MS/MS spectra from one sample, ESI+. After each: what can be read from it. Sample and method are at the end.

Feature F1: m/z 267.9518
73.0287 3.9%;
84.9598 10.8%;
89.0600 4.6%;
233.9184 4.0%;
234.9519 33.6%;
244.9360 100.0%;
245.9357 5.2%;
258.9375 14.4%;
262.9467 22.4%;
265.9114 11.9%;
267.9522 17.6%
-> Likely inorganic or metal-containing ion. RT 0.2 min.

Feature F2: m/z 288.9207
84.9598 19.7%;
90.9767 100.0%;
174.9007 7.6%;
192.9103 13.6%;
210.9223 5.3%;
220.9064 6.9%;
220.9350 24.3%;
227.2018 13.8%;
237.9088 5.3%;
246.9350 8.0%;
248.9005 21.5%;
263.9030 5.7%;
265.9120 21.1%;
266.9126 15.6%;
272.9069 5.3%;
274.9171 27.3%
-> Likely inorganic or metal-containing ion. RT 0.2 min.

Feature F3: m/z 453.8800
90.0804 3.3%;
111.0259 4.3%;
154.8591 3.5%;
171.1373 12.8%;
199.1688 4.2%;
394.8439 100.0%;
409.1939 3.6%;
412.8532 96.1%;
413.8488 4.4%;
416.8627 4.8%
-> Likely inorganic or metal-containing ion. RT 0.2 min.

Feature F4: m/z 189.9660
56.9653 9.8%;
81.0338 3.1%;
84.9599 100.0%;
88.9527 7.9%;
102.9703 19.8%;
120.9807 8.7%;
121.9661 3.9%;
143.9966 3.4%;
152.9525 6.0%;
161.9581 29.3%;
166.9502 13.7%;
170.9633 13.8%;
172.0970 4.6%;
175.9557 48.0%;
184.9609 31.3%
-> Likely inorganic or metal-containing ion. RT 0.2 min.

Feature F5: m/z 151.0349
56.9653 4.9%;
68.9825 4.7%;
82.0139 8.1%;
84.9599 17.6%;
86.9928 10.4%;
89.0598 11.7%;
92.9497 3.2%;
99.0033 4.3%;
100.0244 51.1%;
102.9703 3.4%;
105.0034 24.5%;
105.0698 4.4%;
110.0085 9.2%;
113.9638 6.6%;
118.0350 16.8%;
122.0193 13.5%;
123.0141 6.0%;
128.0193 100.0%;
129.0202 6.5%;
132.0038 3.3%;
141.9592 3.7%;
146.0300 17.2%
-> Probably not a sample metabolite as such: magnesium adduct ion, MgC5H7N2O2+. A better scan would help confirm this. RT 0.2 min.

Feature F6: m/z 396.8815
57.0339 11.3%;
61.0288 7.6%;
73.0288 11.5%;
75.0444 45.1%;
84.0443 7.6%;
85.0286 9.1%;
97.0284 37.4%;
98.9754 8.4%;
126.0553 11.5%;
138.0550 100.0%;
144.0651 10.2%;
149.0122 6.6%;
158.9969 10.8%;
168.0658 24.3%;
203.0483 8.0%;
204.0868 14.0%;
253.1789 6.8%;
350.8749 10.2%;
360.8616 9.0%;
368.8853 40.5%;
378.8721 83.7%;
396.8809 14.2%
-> Likely inorganic or metal-containing ion. A better scan would help confirm this. RT 0.2 min.

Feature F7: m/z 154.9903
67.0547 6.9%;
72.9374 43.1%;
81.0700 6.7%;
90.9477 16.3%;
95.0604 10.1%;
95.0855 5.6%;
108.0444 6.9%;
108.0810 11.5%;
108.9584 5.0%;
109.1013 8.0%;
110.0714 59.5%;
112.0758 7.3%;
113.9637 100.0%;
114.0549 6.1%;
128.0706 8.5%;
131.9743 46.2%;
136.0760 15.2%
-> Likely inorganic or metal-containing ion. RT 0.2 min.

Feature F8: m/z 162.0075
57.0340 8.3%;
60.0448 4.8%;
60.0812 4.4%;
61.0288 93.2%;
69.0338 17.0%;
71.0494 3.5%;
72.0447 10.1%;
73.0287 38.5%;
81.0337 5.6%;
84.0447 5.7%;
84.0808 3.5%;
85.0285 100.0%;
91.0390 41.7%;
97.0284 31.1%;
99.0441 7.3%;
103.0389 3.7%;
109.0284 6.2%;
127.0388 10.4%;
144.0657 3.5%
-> Likely inorganic or metal-containing ion. A better scan would help confirm this. RT 0.2 min.

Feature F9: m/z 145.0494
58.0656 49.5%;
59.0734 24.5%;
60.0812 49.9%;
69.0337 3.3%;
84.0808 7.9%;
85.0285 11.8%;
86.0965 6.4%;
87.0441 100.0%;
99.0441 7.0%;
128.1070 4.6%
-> Ion formula C6H9O4+; adduct and structure open. RT 0.2 min.

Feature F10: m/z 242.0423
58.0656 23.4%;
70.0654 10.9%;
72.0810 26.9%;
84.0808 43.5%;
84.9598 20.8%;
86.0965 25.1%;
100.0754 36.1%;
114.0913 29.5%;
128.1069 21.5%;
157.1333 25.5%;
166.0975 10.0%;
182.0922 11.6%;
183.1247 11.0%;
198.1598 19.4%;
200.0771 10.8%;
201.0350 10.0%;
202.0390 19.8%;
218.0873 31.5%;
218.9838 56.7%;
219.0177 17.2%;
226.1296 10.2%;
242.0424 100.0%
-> Ion formula probably C8H13KNO5+. This ion alone may not settle the call. RT 0.3 min.

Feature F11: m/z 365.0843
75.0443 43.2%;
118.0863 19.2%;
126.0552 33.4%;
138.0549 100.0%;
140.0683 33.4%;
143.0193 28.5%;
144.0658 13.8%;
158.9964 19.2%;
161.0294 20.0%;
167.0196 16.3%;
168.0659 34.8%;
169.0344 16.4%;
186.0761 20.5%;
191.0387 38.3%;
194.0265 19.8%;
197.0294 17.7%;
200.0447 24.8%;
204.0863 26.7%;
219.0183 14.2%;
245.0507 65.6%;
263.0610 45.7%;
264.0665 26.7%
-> Small ions: 168.0659 C8H10NO3+, 144.0658 C6H10NO3+, 138.0549 C7H8NO2+, 126.0552 C6H8NO2+, 118.0863 C5H12NO2+, 75.0443 C3H7O2+. RT 0.3 min.

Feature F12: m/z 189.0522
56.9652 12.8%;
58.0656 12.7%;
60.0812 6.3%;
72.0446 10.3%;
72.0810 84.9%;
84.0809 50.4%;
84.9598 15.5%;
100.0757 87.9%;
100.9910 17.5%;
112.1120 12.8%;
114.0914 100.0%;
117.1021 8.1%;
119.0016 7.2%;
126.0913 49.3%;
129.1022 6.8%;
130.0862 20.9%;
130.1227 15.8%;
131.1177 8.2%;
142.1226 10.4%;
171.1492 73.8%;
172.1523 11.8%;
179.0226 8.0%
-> Small ions: 100.0757 C5H10NO+, 84.0809 C5H10N+, 72.0810 C4H10N+, 72.0446 C3H6NO+, 60.0812 C3H10N+, 58.0656 C3H8N+. RT 0.3 min.

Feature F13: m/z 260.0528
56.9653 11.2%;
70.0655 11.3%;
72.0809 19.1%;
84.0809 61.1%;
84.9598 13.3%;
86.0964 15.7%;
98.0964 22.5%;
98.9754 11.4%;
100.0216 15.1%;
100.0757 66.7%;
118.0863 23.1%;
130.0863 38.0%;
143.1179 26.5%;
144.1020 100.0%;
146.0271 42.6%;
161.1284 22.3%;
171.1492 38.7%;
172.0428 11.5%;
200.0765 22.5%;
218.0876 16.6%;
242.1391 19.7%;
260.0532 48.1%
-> Likely formula C8H15NO6 ([M+K]+, ion C8H15KNO6+). This ion alone may not settle the call. RT 0.3 min.
Assigned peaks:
70.0655 C4H8N+ (loss of C4H7KO6)
72.0809 C4H10N+ (loss of C4H5KO6)
84.0809 C5H10N+ (loss of C3H5KO6)
86.0964 C5H12N+ (loss of C3H3KO6)
98.0964 C6H12N+ (loss of C2H3KO6)
100.0757 C5H10NO+ (loss of C3H5KO5)
118.0863 C5H12NO2+ (loss of C3H3KO4)
130.0863 C6H12NO2+ (loss of C2H3KO4)
260.0532 precursor

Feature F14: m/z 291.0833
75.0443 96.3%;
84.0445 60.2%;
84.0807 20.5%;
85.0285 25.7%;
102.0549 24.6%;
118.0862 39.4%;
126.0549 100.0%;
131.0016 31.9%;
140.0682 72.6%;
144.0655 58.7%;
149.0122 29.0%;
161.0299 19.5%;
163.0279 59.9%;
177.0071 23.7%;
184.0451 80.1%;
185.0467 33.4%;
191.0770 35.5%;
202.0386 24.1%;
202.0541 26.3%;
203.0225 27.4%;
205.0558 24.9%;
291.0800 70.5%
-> Small ions: 144.0655 C6H10NO3+, 126.0549 C6H8NO2+, 118.0862 C5H12NO2+, 102.0549 C4H8NO2+, 85.0285 C4H5O2+, 84.0807 C5H10N+, 84.0445 C4H6NO+, 75.0443 C3H7O2+. RT 0.3 min.

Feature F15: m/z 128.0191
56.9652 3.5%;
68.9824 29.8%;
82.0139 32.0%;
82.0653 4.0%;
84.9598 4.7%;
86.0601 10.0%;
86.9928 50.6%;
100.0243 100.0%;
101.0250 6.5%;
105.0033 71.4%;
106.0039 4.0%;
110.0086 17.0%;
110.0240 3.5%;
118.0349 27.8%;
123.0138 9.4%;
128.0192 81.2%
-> Probably not a sample metabolite as such: magnesium adduct ion, MgC3H6NO3+. RT 0.3 min.

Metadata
Organism or sample type: Homo sapiens
Instrument: Q Exactive
Study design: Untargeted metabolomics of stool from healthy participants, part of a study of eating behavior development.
This injection: extract: ethanol-water (9:1); clinical group: healthy; method: C18 RP-UHPLC, Q Exactive, positive mode; material: stool
Dataset: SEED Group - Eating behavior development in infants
